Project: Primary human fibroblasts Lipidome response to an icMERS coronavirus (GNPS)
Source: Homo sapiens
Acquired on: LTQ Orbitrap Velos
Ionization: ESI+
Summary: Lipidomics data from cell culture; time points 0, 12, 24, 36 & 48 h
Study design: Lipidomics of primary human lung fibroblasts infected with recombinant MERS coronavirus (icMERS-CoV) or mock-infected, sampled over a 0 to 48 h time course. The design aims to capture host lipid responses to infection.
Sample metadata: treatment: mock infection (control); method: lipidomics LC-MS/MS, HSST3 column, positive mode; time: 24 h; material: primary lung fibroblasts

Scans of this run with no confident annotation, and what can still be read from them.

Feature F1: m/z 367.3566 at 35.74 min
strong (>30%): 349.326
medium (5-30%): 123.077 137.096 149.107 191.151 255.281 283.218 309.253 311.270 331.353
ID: Ion formula C24H47O2+; adduct and structure open. This scan alone may not settle the call. Some main peaks are unassigned, so the spectrum may be mixed.

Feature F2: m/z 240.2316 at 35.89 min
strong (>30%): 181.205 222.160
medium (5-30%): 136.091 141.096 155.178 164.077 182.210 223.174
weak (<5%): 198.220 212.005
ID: Ion formula probably C15H30NO+. This scan alone may not settle the call. Some main peaks are unassigned, so the spectrum may be mixed.

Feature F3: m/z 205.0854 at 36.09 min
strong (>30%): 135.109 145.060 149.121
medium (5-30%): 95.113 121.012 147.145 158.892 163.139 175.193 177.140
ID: Ion formula C12H13O3+; adduct and structure open. This scan alone may not settle the call. Some main peaks are unassigned, so the spectrum may be mixed.

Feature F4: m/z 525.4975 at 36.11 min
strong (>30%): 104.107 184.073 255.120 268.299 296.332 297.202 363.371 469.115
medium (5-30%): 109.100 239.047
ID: Small ions: 109.100 C8H13+, 104.107 C5H14NO+. Often a marker: 104.107 (choline); isomers are possible.

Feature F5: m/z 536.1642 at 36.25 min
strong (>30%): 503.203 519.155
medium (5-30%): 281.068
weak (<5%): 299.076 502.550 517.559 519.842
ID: Likely siloxane background ion. This scan alone may not settle the call.

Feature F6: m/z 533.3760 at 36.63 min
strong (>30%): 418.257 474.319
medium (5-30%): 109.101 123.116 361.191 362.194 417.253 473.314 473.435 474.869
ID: Small ions: 123.116 C9H15+, 109.101 C8H13+.

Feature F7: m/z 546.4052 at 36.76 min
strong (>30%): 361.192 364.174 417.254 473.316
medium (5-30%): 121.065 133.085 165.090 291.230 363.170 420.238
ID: Small ions: 121.065 C8H9O+.

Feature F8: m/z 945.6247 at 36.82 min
strong (>30%): 361.191
medium (5-30%): 305.129 [C17H22O3P+] 417.254
weak (<5%): 184.073 286.987 320.230 473.316 509.205 539.805 713.460
ID: Ion formula probably C58H91O6P2+. Likely class: Benzene and substituted derivatives.
Possible structures for C29H45O3P [2M+H]+ (probability): bis(2,4-ditert-butylphenyl) methyl phosphite, COP(Oc1ccc(C(C)(C)C)cc1C(C)(C)C)Oc1ccc(C(C)(C)C)cc1C(C)(C)C (29%); CC(C)(C)c1ccc(OP(C)(=O)Oc2ccc(C(C)(C)C)cc2C(C)(C)C)c(C(C)(C)C)c1 (11%); something else (60%)

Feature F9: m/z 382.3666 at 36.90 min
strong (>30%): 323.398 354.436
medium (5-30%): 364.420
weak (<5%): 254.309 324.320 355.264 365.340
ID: Ion formula probably C24H48NO2+. Some main peaks are unassigned, so the spectrum may be mixed.

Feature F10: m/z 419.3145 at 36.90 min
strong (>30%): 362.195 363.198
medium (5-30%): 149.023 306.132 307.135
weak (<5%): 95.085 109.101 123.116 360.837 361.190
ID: C26H43O4+; most likely C26H42O4 as [M+H]+. No structure assigned. Some main peaks are unassigned, so the spectrum may be mixed.

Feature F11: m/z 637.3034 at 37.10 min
strong (>30%): 337.023 [C11H15O8P2+] 393.085 [C15H23O8P2+] 525.180 [C25H35O8P2+] 525.268 [C31H43O3P2+] 581.241 [C29H43O8P2+ loss of C4H8]
medium (5-30%): 147.117 [C11H15+] 163.075 [C10H11O2+] 469.115 [C21H27O8P2+] 469.203 524.263
ID: [M+H]+ of C33H50O8P2; best candidate, uncertain: CC(C)(C)c1ccc(OP2(=O)OCC3(CO2)COP(=O)(Oc2ccc(C(C)(C)C)cc2C(C)(C)C)OC3)c(C(C)(C)C)c1.
Possible structures for C33H50O8P2 [M+H]+ (probability): CC(C)(C)c1ccc(OP2(=O)OCC3(CO2)COP(=O)(Oc2ccc(C(C)(C)C)cc2C(C)(C)C)OC3)c(C(C)(C)C)c1 (61%); something else (39%)

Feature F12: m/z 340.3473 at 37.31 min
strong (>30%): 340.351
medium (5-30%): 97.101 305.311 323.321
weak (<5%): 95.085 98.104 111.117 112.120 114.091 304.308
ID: Mass differences fit NH3 to 323.321, H2O + NH3 to 305.311. Small ions: 114.091 C6H12NO+, 111.117 C8H15+, 97.101 C7H13+, 95.085 C7H11+.

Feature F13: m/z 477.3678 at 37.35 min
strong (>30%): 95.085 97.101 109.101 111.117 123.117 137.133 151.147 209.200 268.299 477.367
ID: Small ions: 151.147 C11H19+, 137.133 C10H17+, 123.117 C9H15+, 111.117 C8H15+, 109.101 C8H13+, 97.101 C7H13+, 95.085 C7H11+. Formula candidates: C28H49N2O4+ (score 0.43, explains 91%).

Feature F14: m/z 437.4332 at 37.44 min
strong (>30%): 95.085 [C7H11+] 97.101 [C7H13+] 109.101 [C8H13+] 111.117 [C8H15+] 123.117 [C9H15+] 125.132 [C9H17+] 137.132 [C10H17+] 151.148 [C11H19+]
medium (5-30%): 165.163 [C12H21+] 191.179 [C14H23+]
ID: C29H57O2+; most likely C29H56O2 as [M+H]+. No structure assigned.

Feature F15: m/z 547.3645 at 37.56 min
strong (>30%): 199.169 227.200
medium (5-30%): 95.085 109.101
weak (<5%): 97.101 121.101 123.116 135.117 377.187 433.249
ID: Small ions: 109.101 C8H13+, 95.085 C7H11+.

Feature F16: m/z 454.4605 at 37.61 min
strong (>30%): 454.461 [precursor]
medium (5-30%): 95.085 [C7H11+] 109.101 [C8H13+] 123.117 [C9H15+] 198.185 [C12H24NO+] 268.300 [C18H38N+] 324.361 [C22H46N+] 378.376 422.398 436.451 [C29H58NO+ loss of H2O]
ID: Ion formula probably C29H60NO2+.

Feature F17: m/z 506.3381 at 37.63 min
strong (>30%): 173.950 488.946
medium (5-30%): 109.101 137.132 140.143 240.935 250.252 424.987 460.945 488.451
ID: Small ions: 140.143 C9H18N+, 137.132 C10H17+, 109.101 C8H13+.

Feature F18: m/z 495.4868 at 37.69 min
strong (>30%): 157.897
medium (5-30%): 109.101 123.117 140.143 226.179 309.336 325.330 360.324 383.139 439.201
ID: Ion formula C31H63N2O2+; adduct and structure open. This scan alone may not settle the call.

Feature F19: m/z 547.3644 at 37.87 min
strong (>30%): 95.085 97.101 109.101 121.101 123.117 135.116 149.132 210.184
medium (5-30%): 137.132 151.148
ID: Small ions: 151.148 C11H19+, 149.132 C11H17+, 137.132 C10H17+, 135.116 C10H15+, 123.117 C9H15+, 121.101 C9H13+, 109.101 C8H13+, 97.101 C7H13+, 95.085 C7H11+.

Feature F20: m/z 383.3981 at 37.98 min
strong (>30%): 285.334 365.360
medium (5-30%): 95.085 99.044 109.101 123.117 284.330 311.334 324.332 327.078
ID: Small ions: 123.117 C9H15+, 109.101 C8H13+, 99.044 C5H7O2+, 95.085 C7H11+.

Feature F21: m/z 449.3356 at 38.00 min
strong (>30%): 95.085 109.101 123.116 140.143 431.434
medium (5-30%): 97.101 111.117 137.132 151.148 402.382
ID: Small ions: 151.148 C11H19+, 140.143 C9H18N+, 137.132 C10H17+, 123.116 C9H15+, 111.117 C8H15+, 109.101 C8H13+, 97.101 C7H13+, 95.085 C7H11+. Formula candidates: C26H45N2O4+ (score 0.50, explains 75%).

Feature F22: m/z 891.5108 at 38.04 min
strong (>30%): 120.966 385.273 [C25H37O3+] 387.288 407.254 409.270 505.231 507.247
medium (5-30%): 195.002 [C3H9NaO6P+] 425.264 487.220
ID: C50H77NaO10P+; most likely C50H77O10P as [M+Na]+. No structure assigned. Likely class: Glycerophospholipids.

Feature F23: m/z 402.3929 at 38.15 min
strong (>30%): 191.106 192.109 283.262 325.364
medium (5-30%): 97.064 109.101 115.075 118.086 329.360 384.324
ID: Small ions: 118.086 C5H12NO2+, 109.101 C8H13+.

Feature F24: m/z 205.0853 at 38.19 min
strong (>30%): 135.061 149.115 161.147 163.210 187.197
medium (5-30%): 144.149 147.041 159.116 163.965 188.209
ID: Ion formula C12H13O3+; adduct and structure open. This scan alone may not settle the call. Some main peaks are unassigned, so the spectrum may be mixed.

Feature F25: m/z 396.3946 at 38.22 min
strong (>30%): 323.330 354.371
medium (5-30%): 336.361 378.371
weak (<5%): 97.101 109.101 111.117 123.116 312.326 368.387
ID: Formula candidates: C24H50N3O+ (score 0.16, explains 94%).

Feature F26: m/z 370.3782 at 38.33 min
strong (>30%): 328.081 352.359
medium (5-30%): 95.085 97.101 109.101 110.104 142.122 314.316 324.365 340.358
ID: Mass differences fit C4H8 to 314.316. Small ions: 142.122 C8H16NO+, 109.101 C8H13+, 97.101 C7H13+, 95.085 C7H11+.

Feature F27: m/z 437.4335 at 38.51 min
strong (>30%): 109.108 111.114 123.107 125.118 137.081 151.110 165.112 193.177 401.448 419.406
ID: Ion formula C29H57O2+; adduct and structure open. This scan alone may not settle the call. Some main peaks are unassigned, so the spectrum may be mixed.

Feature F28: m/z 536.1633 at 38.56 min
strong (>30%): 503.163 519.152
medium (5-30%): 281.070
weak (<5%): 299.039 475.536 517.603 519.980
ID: Likely siloxane background ion. This scan alone may not settle the call.

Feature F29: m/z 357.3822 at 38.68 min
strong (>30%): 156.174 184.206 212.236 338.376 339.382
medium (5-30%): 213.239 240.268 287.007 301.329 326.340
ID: Mass differences fit CH5N to 326.340. Small ions: 156.174 C10H22N+.

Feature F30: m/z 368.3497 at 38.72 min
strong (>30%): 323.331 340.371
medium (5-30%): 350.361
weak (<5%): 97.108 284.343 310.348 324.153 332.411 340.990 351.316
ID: Ion formula probably C23H46NO2+. This scan alone may not settle the call. Some main peaks are unassigned, so the spectrum may be mixed.

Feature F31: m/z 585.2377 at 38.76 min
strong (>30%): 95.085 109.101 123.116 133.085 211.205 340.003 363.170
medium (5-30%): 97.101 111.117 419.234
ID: Small ions: 123.116 C9H15+, 111.117 C8H15+, 109.101 C8H13+, 97.101 C7H13+, 95.085 C7H11+.

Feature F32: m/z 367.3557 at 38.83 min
strong (>30%): 95.085 [C7H11+] 97.101 [C7H13+] 109.101 [C8H13+] 111.080 [C7H11O+] 111.117 [C8H15+] 121.101 [C9H13+] 123.117 [C9H15+] 349.217
medium (5-30%): 135.116 [C10H15+] 137.132 [C10H17+]
ID: C24H47O2+; most likely C24H46O2 as [M+H]+. No structure assigned.

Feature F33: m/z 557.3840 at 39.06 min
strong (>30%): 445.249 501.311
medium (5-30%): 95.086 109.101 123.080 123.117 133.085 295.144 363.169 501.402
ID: Small ions: 123.117 C9H15+, 109.101 C8H13+, 95.086 C7H11+.

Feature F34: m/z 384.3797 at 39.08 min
strong (>30%): 323.330 [C22H43O+ loss of C2H7NO] 384.383 [precursor]
medium (5-30%): 338.377 [C23H48N+ loss of CH2O2] 366.371 [C24H48NO+ loss of H2O]
weak (<5%): 95.085 97.101 155.117 271.282 298.309 354.372
ID: C24H50NO2+; most likely C24H49NO2 as [M+H]+. No structure assigned.
Possible structures for C24H49NO2 [M+H]+ (probability): NAE 22:0, CCCCCCCCCCCCCCCCCCCCCC(=O)NCCO (29%); something else (71%)
